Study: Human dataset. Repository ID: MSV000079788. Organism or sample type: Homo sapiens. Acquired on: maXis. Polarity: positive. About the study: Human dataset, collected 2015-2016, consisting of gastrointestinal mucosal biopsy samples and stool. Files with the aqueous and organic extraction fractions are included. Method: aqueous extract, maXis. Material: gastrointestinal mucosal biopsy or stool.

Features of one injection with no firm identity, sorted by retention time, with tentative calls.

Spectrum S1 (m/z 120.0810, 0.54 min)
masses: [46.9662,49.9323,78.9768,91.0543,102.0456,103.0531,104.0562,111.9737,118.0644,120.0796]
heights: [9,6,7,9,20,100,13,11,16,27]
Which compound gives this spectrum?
Composition C8H10N+; not identified further. This scan alone may not settle the call.
Assigned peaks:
- 103.0531 = C8H7+
- 102.0456 = C8H6+•
- 91.0543 = C7H7+

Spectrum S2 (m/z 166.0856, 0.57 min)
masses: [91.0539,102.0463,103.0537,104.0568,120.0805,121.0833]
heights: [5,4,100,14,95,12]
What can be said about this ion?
Tentatively Phenylalanine, NC(Cc1ccccc1)C(=O)O (C9H11NO2, [M+H]+).
Assigned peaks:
- 103.0537 = C8H7+
- 91.0539 = C7H7+
Chance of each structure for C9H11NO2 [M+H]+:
- Phenylalanine, NC(Cc1ccccc1)C(=O)O: 0.67
- not listed: 0.33

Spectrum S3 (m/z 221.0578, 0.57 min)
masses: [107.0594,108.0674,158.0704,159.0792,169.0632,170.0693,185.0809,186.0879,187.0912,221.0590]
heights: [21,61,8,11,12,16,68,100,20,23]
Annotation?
Ion C10H10ClN4+, likely [M+H]+ of C10H9ClN4; structure open. This scan alone may not settle the call.
Assigned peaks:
- 221.0590 = precursor
- 185.0809 = C10H9N4+
- 169.0632 = C10H7N3+•
- 159.0792 = C9H9N3+•
- 158.0704 = C9H8N3+
- 108.0674 = C6H8N2+•
- 107.0594 = C6H7N2+

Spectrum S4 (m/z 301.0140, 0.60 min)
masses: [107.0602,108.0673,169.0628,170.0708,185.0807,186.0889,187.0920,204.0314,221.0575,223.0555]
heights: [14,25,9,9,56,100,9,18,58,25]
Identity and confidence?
Precursor loses SO3 to 221.0575. Low-mass fragments fit 107.0602 C6H7N2+. Candidate ion formulas, none certain: C10H10ClN4O3S+ (67% of fragment height). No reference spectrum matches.

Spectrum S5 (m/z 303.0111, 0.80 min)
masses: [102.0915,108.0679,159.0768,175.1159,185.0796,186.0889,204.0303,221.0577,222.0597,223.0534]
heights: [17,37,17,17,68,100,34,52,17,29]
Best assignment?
Precursor loses SO3 to 223.0534. Low-mass fragments fit 102.0915 C5H12NO+. No confident formula. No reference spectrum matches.

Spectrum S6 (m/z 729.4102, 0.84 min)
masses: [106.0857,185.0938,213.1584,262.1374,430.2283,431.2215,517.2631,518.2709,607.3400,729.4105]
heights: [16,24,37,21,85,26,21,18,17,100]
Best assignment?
Ion C32H57N8O11+, likely [M+H]+ of C32H56N8O11; structure open. This scan alone may not settle the call.
Assigned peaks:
- 729.4105 = precursor
- 517.2631 = C25H41O11+
- 213.1584 = C11H21N2O2+
- 185.0938 = C11H11N3+•
- 106.0857 = C4H12NO2+
Chance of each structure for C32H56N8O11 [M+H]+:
- CC(C)CC(NC(=O)C(N)C(C)C)C(=O)NC(CO)C(=O)N1CCCC1C(=O)NC(C)C(=O)NC(CC(=O)O)C(=O)NC(CCCCN)C(=O)O: 0.26
- not listed: 0.74

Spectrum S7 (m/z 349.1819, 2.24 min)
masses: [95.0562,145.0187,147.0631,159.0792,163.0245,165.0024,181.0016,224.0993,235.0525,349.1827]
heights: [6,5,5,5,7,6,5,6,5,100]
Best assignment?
Ion formula probably C14H30NaO8+. This ion alone may not settle the call.

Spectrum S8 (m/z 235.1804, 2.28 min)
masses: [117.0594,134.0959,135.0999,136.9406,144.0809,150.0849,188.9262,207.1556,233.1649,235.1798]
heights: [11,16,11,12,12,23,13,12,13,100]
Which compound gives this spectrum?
Ion formula probably C14H23N2O+. This scan alone may not settle the call.

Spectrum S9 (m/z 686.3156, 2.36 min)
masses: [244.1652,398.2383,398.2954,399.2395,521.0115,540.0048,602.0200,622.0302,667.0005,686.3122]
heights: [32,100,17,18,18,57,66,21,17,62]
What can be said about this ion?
Composition C29H48N7O10S+; not identified further. This scan alone may not settle the call.

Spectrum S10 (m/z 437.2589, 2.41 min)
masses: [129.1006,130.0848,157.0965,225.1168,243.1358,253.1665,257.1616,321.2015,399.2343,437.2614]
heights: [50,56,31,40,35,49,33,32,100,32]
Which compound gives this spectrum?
No confident formula. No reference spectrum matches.

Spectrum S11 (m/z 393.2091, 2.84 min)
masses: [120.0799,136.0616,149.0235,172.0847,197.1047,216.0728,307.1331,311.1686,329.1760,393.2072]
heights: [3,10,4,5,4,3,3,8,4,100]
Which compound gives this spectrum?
No confident formula. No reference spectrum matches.

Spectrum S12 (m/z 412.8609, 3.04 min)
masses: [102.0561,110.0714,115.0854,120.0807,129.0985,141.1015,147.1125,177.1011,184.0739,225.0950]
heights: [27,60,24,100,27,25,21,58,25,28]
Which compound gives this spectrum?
Low-mass fragments fit 115.0854 C5H11N2O+. No confident formula. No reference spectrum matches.

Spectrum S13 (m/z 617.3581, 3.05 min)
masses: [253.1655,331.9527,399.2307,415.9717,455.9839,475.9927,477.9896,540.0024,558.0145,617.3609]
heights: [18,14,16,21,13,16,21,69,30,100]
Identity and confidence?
Ion C26H49N8O9+, likely [M+H]+ of C26H48N8O9; structure open. Much of the strong signal is not assigned to this ion.

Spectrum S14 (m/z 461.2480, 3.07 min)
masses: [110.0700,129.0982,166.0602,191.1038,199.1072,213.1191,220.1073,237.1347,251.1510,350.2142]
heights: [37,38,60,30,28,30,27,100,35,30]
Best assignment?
Low-mass fragments fit 110.0700 C5H8N3+. Possible markers: 110.0700 (histidine immonium). No confident formula. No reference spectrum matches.

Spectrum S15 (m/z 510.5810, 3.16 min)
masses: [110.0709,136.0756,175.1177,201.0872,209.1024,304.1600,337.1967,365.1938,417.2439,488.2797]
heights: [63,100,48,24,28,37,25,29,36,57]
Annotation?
Low-mass fragments fit 136.0756 C8H10NO+. Possible markers: 136.0756 (tyrosine immonium). No confident formula. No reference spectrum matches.

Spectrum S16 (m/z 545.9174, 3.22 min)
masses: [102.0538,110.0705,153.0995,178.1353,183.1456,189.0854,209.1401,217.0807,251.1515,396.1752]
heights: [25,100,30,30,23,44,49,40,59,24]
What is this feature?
Low-mass fragments fit 110.0705 C5H8N3+, 102.0538 C4H8NO2+. Possible markers: 110.0705 (histidine immonium). No confident formula. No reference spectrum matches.

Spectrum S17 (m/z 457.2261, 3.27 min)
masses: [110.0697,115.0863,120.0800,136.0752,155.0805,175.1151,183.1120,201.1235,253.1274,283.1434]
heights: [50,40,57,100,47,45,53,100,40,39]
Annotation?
Low-mass fragments fit 115.0863 C5H11N2O+. No confident formula. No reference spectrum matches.

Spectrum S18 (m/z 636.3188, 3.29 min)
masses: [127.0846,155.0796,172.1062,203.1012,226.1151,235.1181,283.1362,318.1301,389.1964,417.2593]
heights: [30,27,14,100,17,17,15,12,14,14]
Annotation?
No confident formula. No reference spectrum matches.

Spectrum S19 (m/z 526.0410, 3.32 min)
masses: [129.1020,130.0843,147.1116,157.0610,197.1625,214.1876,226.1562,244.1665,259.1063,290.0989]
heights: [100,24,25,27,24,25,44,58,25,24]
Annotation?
Low-mass fragments fit 147.1116 C6H15N2O2+. No confident formula. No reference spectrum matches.

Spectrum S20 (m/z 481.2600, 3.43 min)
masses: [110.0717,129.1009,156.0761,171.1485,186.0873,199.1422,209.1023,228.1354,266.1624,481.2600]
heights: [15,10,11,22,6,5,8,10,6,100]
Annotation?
No confident formula. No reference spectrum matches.

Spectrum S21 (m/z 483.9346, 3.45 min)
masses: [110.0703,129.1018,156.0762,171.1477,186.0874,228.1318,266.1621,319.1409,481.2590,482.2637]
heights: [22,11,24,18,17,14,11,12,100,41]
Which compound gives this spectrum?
Low-mass fragments fit 110.0703 C5H8N3+. Possible markers: 110.0703 (histidine immonium). No confident formula. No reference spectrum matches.

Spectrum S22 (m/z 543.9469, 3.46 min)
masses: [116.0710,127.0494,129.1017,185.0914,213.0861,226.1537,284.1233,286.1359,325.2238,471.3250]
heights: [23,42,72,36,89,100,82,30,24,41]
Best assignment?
Low-mass fragments fit 127.0494 C5H7N2O2+, 116.0710 C5H10NO2+. No confident formula. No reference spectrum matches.

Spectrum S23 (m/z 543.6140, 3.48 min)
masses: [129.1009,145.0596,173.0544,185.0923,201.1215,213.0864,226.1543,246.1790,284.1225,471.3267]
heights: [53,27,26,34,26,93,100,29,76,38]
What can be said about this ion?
Low-mass fragments fit 173.0544 C6H9N2O4+, 145.0596 C5H9N2O3+. No confident formula. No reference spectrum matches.

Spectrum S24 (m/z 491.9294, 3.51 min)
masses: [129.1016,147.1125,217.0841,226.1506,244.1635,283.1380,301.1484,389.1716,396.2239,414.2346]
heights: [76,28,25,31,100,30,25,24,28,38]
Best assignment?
No confident formula. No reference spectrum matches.

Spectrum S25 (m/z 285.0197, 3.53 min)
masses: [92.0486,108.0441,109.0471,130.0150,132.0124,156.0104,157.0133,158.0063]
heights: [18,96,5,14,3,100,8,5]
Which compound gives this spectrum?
Likely Sulfachloropyridazine, Nc1ccc(S(=O)(=O)Nc2ccc(Cl)nn2)cc1 (C10H9ClN4O2S, [M+H]+). Class: Benzene and substituted derivatives.
Assigned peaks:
- 156.0104 = C6H6NO2S+ (piece *S(=O)(=O)c1ccc(N)cc1)
- 108.0441 = C6H6NO+
- 92.0486 = C6H6N+ (piece *c1ccc(N)cc1)
Chance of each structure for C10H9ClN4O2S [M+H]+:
- Sulfachloropyridazine, Nc1ccc(S(=O)(=O)Nc2ccc(Cl)nn2)cc1: 0.78
- Sulfaclozine, Nc1ccc(S(=O)(=O)Nc2cncc(Cl)n2)cc1: 0.04
- not listed: 0.18

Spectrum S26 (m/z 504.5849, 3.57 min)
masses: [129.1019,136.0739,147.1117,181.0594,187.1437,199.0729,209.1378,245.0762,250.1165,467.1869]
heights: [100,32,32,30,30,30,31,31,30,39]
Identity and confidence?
Low-mass fragments fit 147.1117 C6H15N2O2+. No confident formula. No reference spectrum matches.

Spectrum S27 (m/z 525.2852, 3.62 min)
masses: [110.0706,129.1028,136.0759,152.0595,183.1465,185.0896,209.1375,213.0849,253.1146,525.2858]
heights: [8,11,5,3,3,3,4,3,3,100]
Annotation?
Low-mass fragments fit 136.0759 C8H10NO+, 110.0706 C5H8N3+. Possible markers: 136.0759 (tyrosine immonium), 110.0706 (histidine immonium). No confident formula. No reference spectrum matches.

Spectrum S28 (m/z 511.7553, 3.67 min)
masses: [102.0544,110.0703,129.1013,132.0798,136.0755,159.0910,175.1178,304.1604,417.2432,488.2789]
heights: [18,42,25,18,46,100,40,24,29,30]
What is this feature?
Low-mass fragments fit 159.0910 C10H11N2+, 136.0755 C8H10NO+, 132.0798 C9H10N+, 110.0703 C5H8N3+, 102.0544 C4H8NO2+. Possible markers: 159.0910 (tryptophan immonium), 136.0755 (tyrosine immonium), 110.0703 (histidine immonium). No confident formula. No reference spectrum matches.

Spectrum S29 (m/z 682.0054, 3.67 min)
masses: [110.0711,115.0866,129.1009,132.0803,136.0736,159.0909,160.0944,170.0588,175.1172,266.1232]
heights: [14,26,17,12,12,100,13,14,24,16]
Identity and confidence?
Low-mass fragments fit 159.0909 C10H11N2+, 132.0803 C9H10N+, 115.0866 C5H11N2O+. Possible markers: 159.0909 (tryptophan immonium). No confident formula. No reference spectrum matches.

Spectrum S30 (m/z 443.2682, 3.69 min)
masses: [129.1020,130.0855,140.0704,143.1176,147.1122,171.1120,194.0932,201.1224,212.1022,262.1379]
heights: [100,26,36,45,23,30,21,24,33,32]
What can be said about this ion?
Low-mass fragments fit 147.1122 C6H15N2O2+, 143.1176 C7H15N2O+, 140.0704 C7H10NO2+. No confident formula. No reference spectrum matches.

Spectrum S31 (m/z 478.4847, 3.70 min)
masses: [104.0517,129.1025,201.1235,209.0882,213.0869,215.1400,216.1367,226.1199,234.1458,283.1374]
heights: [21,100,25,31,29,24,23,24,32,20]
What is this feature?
No confident formula. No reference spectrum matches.

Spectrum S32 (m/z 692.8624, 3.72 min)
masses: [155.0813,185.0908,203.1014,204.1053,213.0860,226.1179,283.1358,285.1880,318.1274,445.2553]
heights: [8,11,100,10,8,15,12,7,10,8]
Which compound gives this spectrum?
No confident formula. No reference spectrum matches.

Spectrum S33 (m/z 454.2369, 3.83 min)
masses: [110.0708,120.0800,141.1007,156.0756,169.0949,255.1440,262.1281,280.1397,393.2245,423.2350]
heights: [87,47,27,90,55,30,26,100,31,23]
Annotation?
Low-mass fragments fit 156.0756 C6H10N3O2+. No confident formula. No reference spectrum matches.

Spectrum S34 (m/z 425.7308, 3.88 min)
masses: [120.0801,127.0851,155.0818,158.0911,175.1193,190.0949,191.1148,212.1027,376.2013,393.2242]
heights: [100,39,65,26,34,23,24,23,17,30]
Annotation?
Low-mass fragments fit 158.0911 C6H12N3O2+. No confident formula. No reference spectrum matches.
